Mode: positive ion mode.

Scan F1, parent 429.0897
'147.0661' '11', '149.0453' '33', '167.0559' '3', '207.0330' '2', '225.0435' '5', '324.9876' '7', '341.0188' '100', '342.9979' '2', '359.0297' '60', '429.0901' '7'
Likely siloxane background ion. Estimated probability 0.95. tR 17.5 min.

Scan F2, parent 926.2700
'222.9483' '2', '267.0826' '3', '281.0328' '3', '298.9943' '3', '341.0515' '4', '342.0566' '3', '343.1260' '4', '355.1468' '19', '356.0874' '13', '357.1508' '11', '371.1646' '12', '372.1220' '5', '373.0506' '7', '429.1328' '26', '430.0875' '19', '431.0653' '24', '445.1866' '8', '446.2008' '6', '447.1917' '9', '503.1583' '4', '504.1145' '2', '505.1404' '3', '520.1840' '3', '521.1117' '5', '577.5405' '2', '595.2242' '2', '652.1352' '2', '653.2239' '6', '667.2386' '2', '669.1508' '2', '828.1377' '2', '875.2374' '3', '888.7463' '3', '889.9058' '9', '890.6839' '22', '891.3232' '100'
Likely siloxane background ion. This scan alone may not settle the call. Estimated probability 0.93. tR 17.6 min.

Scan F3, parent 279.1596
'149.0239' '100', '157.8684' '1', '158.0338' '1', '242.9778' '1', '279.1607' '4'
Likely formula C16H22O4 ([M+H]+, ion C16H23O4+). Estimated probability 0.83. tR 17.6 min.
Peak assignments: 279.1607: C16H23O4+ (precursor) | 149.0239: C8H5O3+
Chance of each structure for C16H22O4 [M+H]+: Dibutyl phthalate, CCCCOC(=O)c1ccccc1C(=O)OCCCC (30%) | Octyl hydrogen phthalate, CCCCCCCCOC(=O)c1ccccc1C(=O)O (6%) | Diisobutyl phthalate, CC(C)COC(=O)c1ccccc1C(=O)OCC(C)C (6%) | not listed (58%)

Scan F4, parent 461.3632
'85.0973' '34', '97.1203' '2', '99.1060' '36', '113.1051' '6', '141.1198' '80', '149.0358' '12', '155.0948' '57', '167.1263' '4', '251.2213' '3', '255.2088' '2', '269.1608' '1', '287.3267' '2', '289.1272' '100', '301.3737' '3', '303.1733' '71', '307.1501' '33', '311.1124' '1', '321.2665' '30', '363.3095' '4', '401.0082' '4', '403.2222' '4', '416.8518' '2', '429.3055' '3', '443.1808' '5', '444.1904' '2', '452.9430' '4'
Composition C29H49O4+; not identified further. This scan alone may not settle the call. Some main peaks are unassigned, so the spectrum may be mixed. tR 17.7 min.

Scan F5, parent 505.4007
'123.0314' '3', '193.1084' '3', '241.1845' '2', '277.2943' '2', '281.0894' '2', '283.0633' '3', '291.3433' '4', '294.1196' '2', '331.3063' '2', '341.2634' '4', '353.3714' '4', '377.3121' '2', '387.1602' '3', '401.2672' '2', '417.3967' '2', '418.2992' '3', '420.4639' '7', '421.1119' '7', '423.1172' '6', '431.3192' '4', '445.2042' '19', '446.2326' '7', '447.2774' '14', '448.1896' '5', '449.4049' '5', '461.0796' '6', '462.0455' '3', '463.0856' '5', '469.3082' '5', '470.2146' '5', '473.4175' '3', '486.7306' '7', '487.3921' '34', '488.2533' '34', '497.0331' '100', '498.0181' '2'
Ion formula probably C30H53N2O4+. This scan alone may not settle the call. tR 17.8 min.

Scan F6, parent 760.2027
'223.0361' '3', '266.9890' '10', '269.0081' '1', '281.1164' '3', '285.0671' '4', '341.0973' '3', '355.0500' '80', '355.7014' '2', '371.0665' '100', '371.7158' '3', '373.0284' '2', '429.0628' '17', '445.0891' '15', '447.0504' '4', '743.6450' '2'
Likely siloxane background ion. This scan alone may not settle the call. Estimated probability 0.93. tR 17.9 min.

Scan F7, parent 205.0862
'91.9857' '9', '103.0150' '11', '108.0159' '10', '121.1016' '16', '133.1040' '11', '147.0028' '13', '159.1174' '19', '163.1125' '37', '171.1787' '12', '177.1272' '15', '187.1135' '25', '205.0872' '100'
Ion formula probably C12H13O3+. This scan alone may not settle the call. tR 17.9 min.

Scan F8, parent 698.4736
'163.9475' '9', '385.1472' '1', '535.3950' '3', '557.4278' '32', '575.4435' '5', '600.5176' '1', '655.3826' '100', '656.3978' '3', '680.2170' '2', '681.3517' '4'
Composition C36H70NNaO8P+; not identified further. This scan alone may not settle the call. Some main peaks are unassigned, so the spectrum may be mixed. tR 18.0 min.

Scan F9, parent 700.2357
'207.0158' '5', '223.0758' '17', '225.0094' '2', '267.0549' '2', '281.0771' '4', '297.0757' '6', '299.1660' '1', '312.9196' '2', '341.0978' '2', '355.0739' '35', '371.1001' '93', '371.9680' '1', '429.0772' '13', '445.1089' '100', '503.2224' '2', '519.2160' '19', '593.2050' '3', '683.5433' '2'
Likely siloxane background ion. This scan alone may not settle the call. Estimated probability 0.93. tR 18.1 min.

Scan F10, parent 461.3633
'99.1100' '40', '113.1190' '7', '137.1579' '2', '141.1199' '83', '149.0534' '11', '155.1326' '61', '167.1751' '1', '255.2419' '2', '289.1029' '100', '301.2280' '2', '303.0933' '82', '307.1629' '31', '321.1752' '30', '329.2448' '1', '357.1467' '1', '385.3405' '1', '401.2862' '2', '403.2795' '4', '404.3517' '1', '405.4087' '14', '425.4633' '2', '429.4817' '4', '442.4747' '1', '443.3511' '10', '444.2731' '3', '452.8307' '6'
Composition C29H49O4+; not identified further. This scan alone may not settle the call. Some main peaks are unassigned, so the spectrum may be mixed. tR 18.2 min.

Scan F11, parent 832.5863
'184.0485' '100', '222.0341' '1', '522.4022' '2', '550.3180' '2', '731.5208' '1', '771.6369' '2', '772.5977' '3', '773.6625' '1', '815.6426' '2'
Ion formula probably C48H83NO8P+. This scan alone may not settle the call. tR 18.3 min.

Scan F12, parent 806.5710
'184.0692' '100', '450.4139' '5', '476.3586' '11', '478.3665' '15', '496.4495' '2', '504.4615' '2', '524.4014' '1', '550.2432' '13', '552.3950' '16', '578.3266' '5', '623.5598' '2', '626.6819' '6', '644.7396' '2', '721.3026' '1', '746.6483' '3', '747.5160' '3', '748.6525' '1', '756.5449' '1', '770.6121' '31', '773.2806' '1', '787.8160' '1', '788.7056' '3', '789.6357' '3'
Composition C46H81NO8P+; not identified further. tR 18.3 min.

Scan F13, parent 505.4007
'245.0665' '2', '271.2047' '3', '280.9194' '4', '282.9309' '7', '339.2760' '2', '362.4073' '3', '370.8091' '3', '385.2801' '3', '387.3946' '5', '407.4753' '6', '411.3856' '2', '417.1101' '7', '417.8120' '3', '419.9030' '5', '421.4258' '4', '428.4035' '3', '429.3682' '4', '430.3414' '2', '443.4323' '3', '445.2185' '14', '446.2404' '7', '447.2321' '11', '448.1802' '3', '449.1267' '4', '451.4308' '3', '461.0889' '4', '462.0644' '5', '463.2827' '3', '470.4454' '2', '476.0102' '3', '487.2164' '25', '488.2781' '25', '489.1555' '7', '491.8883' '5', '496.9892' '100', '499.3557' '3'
Ion formula probably C30H53N2O4+. This scan alone may not settle the call. Some main peaks are unassigned, so the spectrum may be mixed. tR 18.3 min.

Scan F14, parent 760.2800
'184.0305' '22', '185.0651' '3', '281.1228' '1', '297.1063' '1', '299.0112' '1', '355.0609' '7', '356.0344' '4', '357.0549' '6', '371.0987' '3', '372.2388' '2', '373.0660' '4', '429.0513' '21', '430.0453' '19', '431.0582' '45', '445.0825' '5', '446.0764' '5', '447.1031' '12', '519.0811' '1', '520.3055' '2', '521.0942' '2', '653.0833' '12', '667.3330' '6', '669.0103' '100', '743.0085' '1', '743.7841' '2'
Likely siloxane background ion. This scan alone may not settle the call. Estimated probability 0.93. tR 18.4 min.

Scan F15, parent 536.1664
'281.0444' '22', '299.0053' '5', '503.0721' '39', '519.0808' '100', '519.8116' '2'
Likely siloxane background ion. This scan alone may not settle the call. Estimated probability 0.93. tR 18.5 min.

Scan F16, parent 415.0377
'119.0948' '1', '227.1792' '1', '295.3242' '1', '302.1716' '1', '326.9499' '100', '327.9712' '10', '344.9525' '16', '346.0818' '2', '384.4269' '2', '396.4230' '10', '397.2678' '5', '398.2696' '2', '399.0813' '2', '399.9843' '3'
Likely inorganic or metal-containing ion. Estimated probability 0.80. tR 18.6 min.

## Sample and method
Source: Homo sapiens
Acquired on: LTQ Velos ETD
Study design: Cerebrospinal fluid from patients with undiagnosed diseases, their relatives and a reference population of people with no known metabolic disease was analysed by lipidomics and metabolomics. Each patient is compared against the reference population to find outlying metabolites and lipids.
Sample metadata: clinical group: reference population, no known metabolic disease; method: LC-MS/MS lipidomics, positive mode; material: cerebrospinal fluid
Project: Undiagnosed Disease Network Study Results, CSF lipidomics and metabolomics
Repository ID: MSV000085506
